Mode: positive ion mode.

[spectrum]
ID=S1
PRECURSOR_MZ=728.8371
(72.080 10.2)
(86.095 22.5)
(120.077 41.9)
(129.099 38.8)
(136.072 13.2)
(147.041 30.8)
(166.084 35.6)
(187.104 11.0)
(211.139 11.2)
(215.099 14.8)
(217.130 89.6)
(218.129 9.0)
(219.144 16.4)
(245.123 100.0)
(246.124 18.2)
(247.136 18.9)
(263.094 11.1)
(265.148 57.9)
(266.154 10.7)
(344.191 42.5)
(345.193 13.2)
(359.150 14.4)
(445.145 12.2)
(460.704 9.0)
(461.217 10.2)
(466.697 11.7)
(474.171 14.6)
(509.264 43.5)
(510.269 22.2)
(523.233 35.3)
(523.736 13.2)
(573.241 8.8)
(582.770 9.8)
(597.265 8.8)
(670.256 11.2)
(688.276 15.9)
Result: By mass alone: 86.095 C5H12N+, 72.080 C4H10N+. Often a marker: 86.095 (leucine or isoleucine immonium); isomers are possible. Formula: undetermined. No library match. Retention time: 4.4 min.

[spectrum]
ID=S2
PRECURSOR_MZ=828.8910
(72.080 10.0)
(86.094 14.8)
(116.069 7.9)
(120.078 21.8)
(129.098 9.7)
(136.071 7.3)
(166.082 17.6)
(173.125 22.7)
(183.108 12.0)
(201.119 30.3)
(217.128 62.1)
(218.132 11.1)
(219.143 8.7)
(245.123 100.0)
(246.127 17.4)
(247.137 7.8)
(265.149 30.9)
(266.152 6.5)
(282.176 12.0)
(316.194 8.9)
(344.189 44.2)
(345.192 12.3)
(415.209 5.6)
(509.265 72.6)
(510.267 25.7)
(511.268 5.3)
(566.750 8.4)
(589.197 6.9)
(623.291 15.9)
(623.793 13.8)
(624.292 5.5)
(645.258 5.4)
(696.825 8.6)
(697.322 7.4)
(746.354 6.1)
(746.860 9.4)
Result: By mass alone: 116.069 C5H10NO2+, 86.094 C5H12N+, 72.080 C4H10N+. Formula: undetermined. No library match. Retention time: 4.4 min.

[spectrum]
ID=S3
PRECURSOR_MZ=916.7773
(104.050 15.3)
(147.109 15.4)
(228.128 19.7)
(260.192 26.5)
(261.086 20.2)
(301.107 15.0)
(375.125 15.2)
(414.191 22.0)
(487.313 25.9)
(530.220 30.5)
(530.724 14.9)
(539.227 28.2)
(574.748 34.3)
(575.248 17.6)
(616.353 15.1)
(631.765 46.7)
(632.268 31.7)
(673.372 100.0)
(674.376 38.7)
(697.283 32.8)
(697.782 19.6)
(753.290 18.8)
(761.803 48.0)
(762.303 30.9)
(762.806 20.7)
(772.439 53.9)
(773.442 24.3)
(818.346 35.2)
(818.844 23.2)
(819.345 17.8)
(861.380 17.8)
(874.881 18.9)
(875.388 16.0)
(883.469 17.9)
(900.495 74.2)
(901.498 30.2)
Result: Formula: undetermined. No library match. Retention time: 4.5 min.

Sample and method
Source: Solanum tuberosum
Mass spectrometer: maXis
Study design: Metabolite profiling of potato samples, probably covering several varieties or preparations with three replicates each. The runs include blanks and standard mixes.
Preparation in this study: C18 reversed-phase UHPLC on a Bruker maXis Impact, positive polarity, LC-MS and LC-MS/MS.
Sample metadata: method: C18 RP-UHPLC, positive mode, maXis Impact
Title: Food potato 2018
